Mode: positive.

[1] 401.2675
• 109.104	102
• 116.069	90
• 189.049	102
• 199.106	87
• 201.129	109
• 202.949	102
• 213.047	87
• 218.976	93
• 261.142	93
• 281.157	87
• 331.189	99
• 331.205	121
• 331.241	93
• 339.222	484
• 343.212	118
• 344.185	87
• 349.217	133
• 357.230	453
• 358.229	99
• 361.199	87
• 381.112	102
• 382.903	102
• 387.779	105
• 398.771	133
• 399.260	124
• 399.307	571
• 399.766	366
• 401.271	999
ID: Tentative composition C23H38NaO4+. This ion alone may not settle the call. Some main peaks are unassigned, so the spectrum may be mixed. Observed at 5.8 min.

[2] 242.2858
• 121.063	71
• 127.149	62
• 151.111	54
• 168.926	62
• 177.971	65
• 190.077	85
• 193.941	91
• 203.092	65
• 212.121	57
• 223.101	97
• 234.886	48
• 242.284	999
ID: Tentative composition C16H36N+. Observed at 5.8 min.

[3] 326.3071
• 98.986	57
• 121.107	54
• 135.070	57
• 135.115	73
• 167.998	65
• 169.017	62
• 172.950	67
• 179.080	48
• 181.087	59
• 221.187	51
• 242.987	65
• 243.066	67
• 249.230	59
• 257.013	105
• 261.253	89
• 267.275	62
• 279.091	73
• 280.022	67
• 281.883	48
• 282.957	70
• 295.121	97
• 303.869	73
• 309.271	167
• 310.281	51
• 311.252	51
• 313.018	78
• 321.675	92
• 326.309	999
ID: Tentative composition C20H40NO2+. Observed at 5.9 min.

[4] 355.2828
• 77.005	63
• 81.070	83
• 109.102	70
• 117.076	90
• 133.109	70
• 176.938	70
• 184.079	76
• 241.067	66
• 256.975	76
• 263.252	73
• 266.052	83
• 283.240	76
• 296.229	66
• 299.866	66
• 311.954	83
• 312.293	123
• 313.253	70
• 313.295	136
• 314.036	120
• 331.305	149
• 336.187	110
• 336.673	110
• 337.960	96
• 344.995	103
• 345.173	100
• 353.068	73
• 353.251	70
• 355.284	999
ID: Tentative composition C21H39O4+. This scan alone may not settle the call. Observed at 5.9 min.

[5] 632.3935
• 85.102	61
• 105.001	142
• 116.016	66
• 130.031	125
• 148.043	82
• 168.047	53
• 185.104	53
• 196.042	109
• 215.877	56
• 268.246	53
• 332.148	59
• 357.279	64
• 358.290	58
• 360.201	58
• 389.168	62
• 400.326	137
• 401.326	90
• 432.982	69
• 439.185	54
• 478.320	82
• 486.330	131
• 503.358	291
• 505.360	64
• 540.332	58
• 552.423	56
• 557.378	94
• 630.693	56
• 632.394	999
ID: C31H58N3O8S+; most likely C31H57N3O8S as [M+H]+. No structure assigned. Likely class: Carboxylic acids and derivatives. This scan alone may not settle the call. Observed at 6.0 min.
Chance of each structure for C31H57N3O8S [M+H]+: CCCCCCCCCCCCCCCCCCOC(=O)CCSCC(NC(=O)CCC(N)C(=O)O)C(=O)NCC(=O)O (in silico), p=18%; not listed, p=82%
Assigned peaks: 632.394 C31H58N3O8S+ precursor; 389.168 C18H29O7S+; 148.043 C5H10NO2S+; 116.016 C4H6NOS+; 105.001 C3H5O2S+; 85.102 C6H13+

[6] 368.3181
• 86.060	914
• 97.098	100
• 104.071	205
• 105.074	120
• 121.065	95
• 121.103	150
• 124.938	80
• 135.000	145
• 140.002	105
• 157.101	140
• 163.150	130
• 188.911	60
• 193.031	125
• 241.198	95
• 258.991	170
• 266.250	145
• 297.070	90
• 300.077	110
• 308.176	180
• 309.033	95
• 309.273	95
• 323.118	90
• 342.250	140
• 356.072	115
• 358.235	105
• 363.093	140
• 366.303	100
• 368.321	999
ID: C22H42NO3+; most likely C22H41NO3 as [M+H]+. No structure assigned. Observed at 6.1 min.

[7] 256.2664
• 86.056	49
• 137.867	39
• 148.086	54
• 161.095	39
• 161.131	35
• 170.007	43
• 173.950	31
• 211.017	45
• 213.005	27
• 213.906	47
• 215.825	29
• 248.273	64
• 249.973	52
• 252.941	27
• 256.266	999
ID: Tentative composition C16H34NO+. This scan alone may not settle the call. Observed at 6.1 min.

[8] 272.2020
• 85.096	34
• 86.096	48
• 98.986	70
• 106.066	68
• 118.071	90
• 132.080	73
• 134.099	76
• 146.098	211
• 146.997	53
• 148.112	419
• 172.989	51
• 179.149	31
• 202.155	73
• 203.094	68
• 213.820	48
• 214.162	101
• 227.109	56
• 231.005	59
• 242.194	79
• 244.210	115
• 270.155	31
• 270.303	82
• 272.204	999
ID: Tentative composition C18H26NO+. This scan alone may not settle the call. Observed at 6.2 min.
Assigned peaks: 272.204 C18H26NO+ precursor; 242.194 C17H24N+; 214.162 C15H20N+; 148.112 C10H14N+; 146.098 C10H12N+; 132.080 C9H10N+; 106.066 C7H8N+; 86.096 C5H12N+

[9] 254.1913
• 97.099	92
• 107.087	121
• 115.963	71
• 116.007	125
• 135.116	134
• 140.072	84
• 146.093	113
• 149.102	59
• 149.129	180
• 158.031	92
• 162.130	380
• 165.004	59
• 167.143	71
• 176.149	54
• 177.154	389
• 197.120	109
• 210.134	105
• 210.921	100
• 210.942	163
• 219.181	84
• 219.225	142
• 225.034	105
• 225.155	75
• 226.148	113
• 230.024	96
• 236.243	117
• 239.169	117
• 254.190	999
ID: Tentative composition C18H24N+. Observed at 6.3 min.

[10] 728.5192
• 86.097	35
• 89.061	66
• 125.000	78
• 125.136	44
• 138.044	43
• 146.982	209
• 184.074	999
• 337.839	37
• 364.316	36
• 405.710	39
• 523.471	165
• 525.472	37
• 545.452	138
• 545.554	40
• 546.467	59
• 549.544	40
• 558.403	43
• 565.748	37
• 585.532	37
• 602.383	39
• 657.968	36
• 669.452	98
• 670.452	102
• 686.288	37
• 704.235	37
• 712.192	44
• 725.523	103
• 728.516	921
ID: Tentative composition C38H76NNaO8P+. Likely class: Glycerophospholipids. Observed at 6.3 min.
Assigned peaks: 728.516 C38H76NNaO8P+ precursor; 670.452 C34H66NNaO8P+; 669.452 C35H67NaO8P+; 146.982 C2H5NaO4P+

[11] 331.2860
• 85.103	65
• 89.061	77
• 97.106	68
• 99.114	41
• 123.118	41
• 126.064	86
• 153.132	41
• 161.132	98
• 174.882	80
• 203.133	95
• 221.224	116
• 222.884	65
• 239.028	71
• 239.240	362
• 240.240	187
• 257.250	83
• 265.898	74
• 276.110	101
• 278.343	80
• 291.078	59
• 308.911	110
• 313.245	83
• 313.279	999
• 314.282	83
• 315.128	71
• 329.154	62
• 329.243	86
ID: A weak lead: MG 16:0, C19H38O4, [M+H]+. Observed at 6.4 min.
Assigned peaks: 313.279 C19H37O3+; 257.250 C16H33O2+; 239.240 C16H31O+; 161.132 C12H17+; 123.118 C9H15+; 85.103 C6H13+

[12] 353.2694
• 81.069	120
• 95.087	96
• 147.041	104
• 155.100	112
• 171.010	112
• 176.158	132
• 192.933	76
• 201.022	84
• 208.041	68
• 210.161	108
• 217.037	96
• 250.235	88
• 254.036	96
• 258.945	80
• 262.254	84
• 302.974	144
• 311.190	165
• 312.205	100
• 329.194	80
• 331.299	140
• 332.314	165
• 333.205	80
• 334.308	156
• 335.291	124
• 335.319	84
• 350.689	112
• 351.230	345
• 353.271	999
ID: Tentative composition C19H38NaO4+. This ion alone may not settle the call. Observed at 6.4 min.

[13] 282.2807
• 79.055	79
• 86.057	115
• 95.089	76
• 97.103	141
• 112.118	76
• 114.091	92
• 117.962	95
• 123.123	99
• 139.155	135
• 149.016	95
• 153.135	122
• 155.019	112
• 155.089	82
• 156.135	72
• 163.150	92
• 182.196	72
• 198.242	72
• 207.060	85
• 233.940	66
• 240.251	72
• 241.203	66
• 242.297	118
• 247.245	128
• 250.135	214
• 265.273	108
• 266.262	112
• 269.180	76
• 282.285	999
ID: Neutral losses: H2O + NH3 to 247.245. Low-mass fragments fit 97.103 C7H13+, 79.055 C6H7+. Observed at 6.4 min.

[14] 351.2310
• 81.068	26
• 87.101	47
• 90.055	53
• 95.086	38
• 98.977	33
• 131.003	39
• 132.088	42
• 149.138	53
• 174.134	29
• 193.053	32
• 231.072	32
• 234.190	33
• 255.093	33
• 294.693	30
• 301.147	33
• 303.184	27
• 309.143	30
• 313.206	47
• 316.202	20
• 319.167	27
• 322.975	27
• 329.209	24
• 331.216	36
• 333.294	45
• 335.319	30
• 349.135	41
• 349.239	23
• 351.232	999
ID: Ion formula C22H32NaO2+; adduct and structure open. This ion alone may not settle the call. Observed at 6.4 min.

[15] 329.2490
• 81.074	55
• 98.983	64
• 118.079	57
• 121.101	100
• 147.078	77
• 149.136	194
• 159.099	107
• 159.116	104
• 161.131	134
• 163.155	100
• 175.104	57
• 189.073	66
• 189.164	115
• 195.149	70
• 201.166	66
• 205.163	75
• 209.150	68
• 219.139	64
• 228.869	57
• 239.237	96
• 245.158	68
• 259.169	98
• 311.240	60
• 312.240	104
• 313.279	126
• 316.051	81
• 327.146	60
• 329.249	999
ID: Ion formula C22H33O2+; adduct and structure open. This scan alone may not settle the call. Observed at 6.5 min.

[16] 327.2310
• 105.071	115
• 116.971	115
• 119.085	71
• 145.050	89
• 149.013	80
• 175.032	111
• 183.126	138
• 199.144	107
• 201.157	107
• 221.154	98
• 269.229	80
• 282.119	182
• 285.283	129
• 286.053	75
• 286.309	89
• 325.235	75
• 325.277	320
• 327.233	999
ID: Ion formula C20H32NaO2+; adduct and structure open. This ion alone may not settle the call. Observed at 6.6 min.

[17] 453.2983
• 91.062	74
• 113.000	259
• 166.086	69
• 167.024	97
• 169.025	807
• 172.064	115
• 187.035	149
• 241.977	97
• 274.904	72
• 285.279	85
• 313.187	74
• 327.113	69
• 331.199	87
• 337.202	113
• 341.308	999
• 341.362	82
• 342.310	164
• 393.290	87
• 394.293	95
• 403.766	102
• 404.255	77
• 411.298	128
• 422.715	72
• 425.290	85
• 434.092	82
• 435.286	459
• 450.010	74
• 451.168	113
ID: Likely CCCCCCCCCCCCCCCCCC(=O)OCC(O)COP(=O)(O)OC or a close isomer (C22H45O7P, [M+H]+). Observed at 6.7 min.
Chance of each structure for C22H45O7P [M+H]+: CCCCCCCCCCCCCCCCCC(=O)OCC(O)COP(=O)(O)OC, p=72%; not listed, p=28%
Assigned peaks: 435.286 C22H44O6P+; 341.308 C21H41O3+; 285.279 C18H37O2+; 113.000 CH6O4P+

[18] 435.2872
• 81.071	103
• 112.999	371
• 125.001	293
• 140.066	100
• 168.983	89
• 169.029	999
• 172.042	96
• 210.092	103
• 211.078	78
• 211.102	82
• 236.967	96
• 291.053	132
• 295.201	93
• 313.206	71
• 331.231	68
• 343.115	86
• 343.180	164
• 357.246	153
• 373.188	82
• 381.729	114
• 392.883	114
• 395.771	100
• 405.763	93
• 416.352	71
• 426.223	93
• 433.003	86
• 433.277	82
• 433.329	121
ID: Tentative composition C22H44O6P+. This ion alone may not settle the call. Observed at 6.7 min.

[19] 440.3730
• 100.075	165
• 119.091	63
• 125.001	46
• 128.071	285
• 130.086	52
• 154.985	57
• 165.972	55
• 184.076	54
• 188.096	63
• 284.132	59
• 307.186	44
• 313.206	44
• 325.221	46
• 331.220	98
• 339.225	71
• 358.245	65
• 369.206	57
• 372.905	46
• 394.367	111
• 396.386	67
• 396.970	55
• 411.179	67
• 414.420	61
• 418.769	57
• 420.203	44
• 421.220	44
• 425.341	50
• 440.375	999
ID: Tentative composition C26H50NO4+. This scan alone may not settle the call. Observed at 6.8 min.

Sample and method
Organism or sample type: Mus musculus
Acquired on: Bruker impact HD (Q-TOF)
Preparation in this study: Untargeted LC-MS/MS on a Bruker impact HD Q-TOF of extracts from maternal and fetal tissues, serum, urine, feces and cecal content.
Time: embryonic day 17.5
Material: fetal brain
Project: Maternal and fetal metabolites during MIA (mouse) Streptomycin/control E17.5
